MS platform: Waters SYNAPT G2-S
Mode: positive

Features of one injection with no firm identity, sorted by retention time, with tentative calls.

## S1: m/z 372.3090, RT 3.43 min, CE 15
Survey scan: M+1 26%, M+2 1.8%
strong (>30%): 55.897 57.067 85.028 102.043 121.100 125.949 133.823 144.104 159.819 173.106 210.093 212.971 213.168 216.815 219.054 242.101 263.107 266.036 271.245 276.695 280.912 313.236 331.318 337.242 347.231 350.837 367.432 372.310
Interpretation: Tentative composition C21H42NO4+. The call may need more than this one scan. Much of the strong signal is not assigned to this ion.

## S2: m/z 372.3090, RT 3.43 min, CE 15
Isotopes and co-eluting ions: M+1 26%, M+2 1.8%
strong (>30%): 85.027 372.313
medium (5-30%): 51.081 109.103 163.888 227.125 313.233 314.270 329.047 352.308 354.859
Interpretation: Tentative composition C21H42NO4+.

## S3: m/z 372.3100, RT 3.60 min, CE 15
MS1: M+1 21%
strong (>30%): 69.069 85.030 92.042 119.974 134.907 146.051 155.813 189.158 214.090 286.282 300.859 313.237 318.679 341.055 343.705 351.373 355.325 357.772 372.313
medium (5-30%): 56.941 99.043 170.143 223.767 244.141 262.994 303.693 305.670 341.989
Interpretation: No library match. No formula scored well.

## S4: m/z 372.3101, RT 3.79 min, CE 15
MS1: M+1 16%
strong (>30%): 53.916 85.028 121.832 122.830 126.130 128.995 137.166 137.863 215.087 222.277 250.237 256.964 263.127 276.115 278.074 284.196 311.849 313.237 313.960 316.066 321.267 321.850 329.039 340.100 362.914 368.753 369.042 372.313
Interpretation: Tentative composition C21H42NO4+. Much of the strong signal is not assigned to this ion.

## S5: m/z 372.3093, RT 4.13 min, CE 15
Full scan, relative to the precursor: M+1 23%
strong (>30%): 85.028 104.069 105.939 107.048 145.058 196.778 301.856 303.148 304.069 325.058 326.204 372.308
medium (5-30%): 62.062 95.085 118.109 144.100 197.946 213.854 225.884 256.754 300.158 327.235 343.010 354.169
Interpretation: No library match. No formula scored well.

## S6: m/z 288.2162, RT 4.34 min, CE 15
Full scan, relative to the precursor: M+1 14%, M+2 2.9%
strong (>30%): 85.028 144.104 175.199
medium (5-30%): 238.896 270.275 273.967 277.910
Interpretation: Tentative composition C15H30NO4+. Much of the strong signal is not assigned to this ion.

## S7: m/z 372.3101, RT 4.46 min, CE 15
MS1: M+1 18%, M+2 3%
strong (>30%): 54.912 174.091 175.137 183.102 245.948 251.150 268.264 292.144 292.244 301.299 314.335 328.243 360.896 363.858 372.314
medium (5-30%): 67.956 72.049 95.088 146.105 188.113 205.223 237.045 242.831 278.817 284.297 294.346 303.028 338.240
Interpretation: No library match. No formula scored well.

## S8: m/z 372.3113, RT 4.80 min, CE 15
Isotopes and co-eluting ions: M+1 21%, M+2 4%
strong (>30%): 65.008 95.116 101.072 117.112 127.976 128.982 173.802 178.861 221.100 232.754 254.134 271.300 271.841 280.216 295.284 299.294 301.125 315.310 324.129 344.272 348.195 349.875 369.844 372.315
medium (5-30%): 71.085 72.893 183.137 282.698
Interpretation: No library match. No formula scored well.
